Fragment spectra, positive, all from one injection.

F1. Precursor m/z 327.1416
77.0404   3 / 80.9738   8 / 89.0600   3 C4H9O2+ / 95.0839   3 / 98.9841   79 / 123.0795   3 / 151.0574   6 / 152.0609   17
153.0689   9 / 174.9871   19 / 213.0753   13 / 223.0952   67 / 228.0889   19 / 251.0462   10 / 262.9817   3 / 274.1858   12
291.2018   6 / 292.1949   5 / 327.1403   100 C14H24NaO7+ precursor
C14H24NaO7+; most likely C14H24O7 as [M+Na]+. No structure assigned. Another ion of the same compound would help confirm this. Confidence 0.76. RT = 251 s

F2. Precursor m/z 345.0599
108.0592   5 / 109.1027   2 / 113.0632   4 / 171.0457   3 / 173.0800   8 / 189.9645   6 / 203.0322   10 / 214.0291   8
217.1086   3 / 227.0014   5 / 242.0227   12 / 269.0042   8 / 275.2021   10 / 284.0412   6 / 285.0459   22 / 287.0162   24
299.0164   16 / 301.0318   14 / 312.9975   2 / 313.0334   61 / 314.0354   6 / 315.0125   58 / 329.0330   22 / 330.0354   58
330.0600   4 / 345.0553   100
Mass differences fit CH4O to 313.0334, C2H6O to 299.0164. RT = 261 s

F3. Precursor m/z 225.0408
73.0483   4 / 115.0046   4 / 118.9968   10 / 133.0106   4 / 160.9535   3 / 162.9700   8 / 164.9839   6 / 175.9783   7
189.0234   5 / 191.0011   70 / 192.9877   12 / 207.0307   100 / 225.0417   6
Reads as siloxane background ion. Confidence 0.95. RT = 245 s

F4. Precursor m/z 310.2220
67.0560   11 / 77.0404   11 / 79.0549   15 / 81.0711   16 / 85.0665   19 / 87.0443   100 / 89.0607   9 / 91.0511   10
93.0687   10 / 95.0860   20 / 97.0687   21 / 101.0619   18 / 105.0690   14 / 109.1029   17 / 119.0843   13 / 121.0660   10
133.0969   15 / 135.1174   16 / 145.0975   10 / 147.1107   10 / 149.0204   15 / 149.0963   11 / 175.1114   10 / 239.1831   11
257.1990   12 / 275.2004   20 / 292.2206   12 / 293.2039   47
Fragments with one fitting formula: 135.1174 C10H15+, 121.0660 C8H9O+, 95.0860 C7H11+, 89.0607 C4H9O2+, 87.0443 C4H7O2+, 81.0711 C6H9+, 79.0549 C6H7+. RT = 266 s

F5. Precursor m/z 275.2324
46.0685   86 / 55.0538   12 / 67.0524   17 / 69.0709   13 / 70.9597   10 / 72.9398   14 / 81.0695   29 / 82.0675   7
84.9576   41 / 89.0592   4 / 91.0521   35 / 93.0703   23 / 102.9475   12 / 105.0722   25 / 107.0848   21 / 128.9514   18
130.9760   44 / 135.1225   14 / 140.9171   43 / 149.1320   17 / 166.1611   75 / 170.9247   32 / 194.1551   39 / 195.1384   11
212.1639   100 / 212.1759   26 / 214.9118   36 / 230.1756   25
Mass differences fit C2H7N to 230.1756. Fragments with one fitting formula: 69.0709 C5H9+, 55.0538 C4H7+. RT = 265 s

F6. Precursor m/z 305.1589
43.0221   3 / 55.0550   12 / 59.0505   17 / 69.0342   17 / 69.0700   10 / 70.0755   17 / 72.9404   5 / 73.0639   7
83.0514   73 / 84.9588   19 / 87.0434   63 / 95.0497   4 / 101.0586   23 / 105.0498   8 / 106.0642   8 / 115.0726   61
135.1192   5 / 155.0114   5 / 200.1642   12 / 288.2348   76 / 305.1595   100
Tentative composition C14H25O7+. This scan alone may not settle the call. RT = 250 s

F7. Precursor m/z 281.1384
57.0709   36 C4H9+ / 57.0756   8 / 72.9359   13 / 85.0639   20 C5H9O+ / 91.0520   18 / 119.0472   6 / 147.0432   100 C9H7O2+ / 150.0249   14
151.0297   38
C15H21O5+; most likely C15H20O5 as [M+H]+. No structure assigned. This scan alone may not settle the call. Confidence 0.92. RT = 257 s

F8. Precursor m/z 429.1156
84.9550   4 / 84.9650   10 / 91.0518   9 / 149.0199   70 / 180.0322   3 / 193.0495   81 C10H9O4+ / 210.0790   3 / 237.0768   51 C12H13O5+
262.1135   7 / 269.0452   4 C15H9O5+ / 297.0350   20 / 313.0703   16 C17H13O6+ / 323.2340   8 / 341.0645   55 C18H13O7+ (C4H8O2 lost) / 383.0141   18 / 385.0906   92 C20H17O8+ (C2H4O lost)
429.1168   100 C22H21O9+ precursor
[M+H]+ of C22H20O9; a weak lead is O=C1OCCOCCOC(=O)c2ccc(cc2)C(=O)OCCOC(=O)c2ccc1cc2 or something close to it. Confidence 0.51. RT = 260 s.
Structure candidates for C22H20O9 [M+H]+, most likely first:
- O=C1OCCOCCOC(=O)c2ccc(cc2)C(=O)OCCOC(=O)c2ccc1cc2: 41%
- O=C1OCCOCCOC(=O)c2cccc(c2)C(=O)OCCOC(=O)c2cccc1c2: 19%
- O=C1OCCOCCOC(=O)c2ccccc2C(=O)OCCOC(=O)c2ccccc21: 4%
- none of these: 36%

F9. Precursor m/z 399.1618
95.0872   5 / 107.0872   1 / 147.1142   12 / 183.1449   4 / 200.1613   10 / 209.0769   19 C9H14NaO4+ / 213.0772   17 C10H13O5+ / 299.0994   21
299.1222   2 / 399.1628   100 C17H28NaO9+ precursor
C17H28NaO9+; most likely C17H28O9 as [M+Na]+. No structure assigned. Class: Carboxylic acids and derivatives. This scan alone may not settle the call. Confidence 0.90. RT = 248 s.
Structure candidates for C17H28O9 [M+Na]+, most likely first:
- COC(=O)CC(C)OC(=O)CC(C)OC(=O)CC(C)OC(=O)CC(C)O (in silico): 12%
- none of these: 88%

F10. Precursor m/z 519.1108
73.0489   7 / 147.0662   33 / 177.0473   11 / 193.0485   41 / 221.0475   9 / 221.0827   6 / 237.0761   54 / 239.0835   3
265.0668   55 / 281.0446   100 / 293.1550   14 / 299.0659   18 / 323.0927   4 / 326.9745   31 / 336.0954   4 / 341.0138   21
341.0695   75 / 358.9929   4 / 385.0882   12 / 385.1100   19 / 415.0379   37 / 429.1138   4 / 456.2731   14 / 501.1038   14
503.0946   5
Mass differences fit H2O to 501.1038. Formula candidates: C20H27N2O10S2+, score 0.19. RT = 242 s

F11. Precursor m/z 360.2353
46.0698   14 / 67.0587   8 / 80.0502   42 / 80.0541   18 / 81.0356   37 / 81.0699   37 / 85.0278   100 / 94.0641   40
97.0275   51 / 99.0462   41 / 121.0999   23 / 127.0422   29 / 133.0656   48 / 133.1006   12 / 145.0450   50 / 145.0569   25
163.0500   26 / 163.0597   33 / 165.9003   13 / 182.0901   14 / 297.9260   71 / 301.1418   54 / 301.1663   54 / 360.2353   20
Fragments with one fitting formula: 81.0699 C6H9+, 80.0502 C5H6N+. RT = 238 s

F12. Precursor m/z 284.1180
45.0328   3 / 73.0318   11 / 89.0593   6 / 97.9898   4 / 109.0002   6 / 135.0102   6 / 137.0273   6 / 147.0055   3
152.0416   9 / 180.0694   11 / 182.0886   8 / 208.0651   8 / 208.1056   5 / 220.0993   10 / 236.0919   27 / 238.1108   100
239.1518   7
Fragments with one fitting formula: 89.0593 C4H9O2+. RT = 244 s

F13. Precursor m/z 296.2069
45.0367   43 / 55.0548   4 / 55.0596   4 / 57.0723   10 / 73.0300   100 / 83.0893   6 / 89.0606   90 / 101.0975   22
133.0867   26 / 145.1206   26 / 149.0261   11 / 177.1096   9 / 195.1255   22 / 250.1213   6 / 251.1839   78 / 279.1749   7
Mass differences fit CH3NO to 251.1839. Fragments with one fitting formula: 101.0975 C6H13O+, 89.0606 C4H9O2+. RT = 251 s

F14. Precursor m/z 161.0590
40.9729   14 / 51.0244   13 C4H3+ / 56.9688   14 / 57.9377   9 / 65.0406   23 / 68.9846   28 / 71.9542   17 / 77.0379   52 C6H5+ (C4H4O2 lost)
79.0541   42 C6H7+ (C4H2O2 lost) / 84.9604   88 / 89.0383   100 C7H5+ (C3H4O2 lost) / 90.0463   51 / 91.0560   12 / 92.0258   16 / 97.9935   15 / 100.9297   11
101.9501   38 / 103.0534   27 C8H7+ (C2H2O2 lost) / 105.0699   27 C8H9+ (C2O2 lost) / 114.9868   8 / 115.0544   36 C9H7+ (CH2O2 lost) / 118.0419   73 / 133.0609   26
C10H9O2+; most likely C10H8O2 as [M+H]+. No structure assigned. Confidence 0.83. RT = 235 s

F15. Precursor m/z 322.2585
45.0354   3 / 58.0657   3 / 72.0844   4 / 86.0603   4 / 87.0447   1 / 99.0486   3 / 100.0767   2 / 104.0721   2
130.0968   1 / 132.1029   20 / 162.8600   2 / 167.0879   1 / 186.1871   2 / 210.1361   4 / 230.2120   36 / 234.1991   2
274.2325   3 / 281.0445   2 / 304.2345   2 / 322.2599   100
Fragments with one fitting formula: 86.0603 C4H8NO+, 58.0657 C3H8N+. Formula candidates: C16H36NO5+, score 0.46. RT = 236 s

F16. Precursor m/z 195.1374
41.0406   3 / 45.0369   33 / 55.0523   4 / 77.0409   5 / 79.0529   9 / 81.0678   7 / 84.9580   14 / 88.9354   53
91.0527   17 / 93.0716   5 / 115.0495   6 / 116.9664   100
Ion formula C12H19O2+; adduct and structure open. Another ion of the same compound would help confirm this. Some main peaks are unassigned, so the spectrum may be mixed. RT = 257 s

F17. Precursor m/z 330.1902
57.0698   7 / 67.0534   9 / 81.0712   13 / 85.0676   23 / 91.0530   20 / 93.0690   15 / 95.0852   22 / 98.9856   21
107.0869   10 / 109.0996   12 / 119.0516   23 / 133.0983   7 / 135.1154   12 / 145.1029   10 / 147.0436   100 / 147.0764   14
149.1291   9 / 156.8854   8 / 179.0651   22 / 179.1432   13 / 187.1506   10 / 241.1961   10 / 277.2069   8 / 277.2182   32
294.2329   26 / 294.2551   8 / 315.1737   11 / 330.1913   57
Fragments with one fitting formula: 107.0869 C8H11+, 81.0712 C6H9+, 57.0698 C4H9+. RT = 257 s

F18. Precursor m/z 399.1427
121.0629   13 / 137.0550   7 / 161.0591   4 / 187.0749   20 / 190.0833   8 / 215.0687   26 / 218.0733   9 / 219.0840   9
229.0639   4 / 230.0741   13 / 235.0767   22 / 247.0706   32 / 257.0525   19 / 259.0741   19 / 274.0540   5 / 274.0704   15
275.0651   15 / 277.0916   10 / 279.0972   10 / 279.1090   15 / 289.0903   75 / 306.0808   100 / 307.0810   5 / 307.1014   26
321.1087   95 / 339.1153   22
Ion formula C22H23O7+; adduct and structure open. This scan alone may not settle the call. Some main peaks are unassigned, so the spectrum may be mixed. RT = 261 s

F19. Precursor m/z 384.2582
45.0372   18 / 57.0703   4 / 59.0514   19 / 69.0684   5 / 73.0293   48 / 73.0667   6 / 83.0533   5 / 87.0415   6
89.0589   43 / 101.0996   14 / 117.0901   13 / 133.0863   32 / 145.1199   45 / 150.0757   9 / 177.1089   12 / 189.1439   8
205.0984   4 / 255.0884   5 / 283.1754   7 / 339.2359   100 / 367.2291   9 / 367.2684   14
Mass differences fit CH3NO to 339.2359. Fragments with one fitting formula: 89.0589 C4H9O2+, 73.0293 C3H5O2+. RT = 257 s

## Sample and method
Source given for the study: unidentified soil organisms
Instrument: TripleTOF 5600
Material: soil
Method: positive mode, TripleTOF 5600
Project: Nitrogen deposition soil samples
Accession: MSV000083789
